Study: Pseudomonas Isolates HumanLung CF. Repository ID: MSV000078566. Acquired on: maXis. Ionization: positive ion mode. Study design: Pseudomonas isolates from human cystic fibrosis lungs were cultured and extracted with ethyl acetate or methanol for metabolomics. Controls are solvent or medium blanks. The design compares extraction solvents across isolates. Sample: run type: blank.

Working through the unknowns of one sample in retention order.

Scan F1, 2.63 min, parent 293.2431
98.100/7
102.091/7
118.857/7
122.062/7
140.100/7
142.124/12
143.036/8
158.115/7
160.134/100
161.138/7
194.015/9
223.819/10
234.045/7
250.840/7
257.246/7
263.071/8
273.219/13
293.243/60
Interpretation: [M+H]+ of C14H32N2O4; best candidate, uncertain: Edetol, CC(O)CN(CCN(CC(C)O)CC(C)O)CC(C)O.
Chance of each structure for C14H32N2O4 [M+H]+: Edetol, CC(O)CN(CCN(CC(C)O)CC(C)O)CC(C)O (0.56) | OCCCN(CCCO)CCN(CCCO)CCCO (0.07) | other (0.37)
Peak assignments: 293.243 precursor | 160.134 C8H18NO2+ (loss of C6H15NO2) | 102.091 C5H12NO+ (loss of C9H21NO3)

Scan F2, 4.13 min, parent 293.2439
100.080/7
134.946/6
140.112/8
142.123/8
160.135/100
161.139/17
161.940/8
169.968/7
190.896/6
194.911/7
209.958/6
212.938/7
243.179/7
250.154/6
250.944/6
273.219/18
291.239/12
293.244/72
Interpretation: Tentative composition C14H33N2O4+.

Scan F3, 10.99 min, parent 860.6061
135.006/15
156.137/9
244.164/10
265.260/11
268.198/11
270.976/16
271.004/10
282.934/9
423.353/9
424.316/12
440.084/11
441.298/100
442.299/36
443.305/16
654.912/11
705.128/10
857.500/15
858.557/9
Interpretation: Tentative composition C52H84NaO8+. What was isolated is the M+1 isotope of that ion.

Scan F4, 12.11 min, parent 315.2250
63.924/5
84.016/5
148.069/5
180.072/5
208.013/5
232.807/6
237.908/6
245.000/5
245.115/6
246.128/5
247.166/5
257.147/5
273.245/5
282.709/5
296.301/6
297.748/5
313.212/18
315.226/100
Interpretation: Tentative composition C14H32N2NaO4+. Another ion of the same compound would help confirm this.

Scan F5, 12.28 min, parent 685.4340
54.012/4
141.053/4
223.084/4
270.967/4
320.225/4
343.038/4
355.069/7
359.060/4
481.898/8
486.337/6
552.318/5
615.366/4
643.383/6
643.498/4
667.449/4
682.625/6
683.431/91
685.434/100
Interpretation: Tentative composition C42H63NaO4P+. Another ion of the same compound would help confirm this.

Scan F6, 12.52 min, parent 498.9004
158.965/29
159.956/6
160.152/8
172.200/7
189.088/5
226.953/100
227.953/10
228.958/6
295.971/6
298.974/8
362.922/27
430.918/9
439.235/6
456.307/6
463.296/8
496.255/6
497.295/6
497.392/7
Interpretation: Likely inorganic or metal-containing ion.
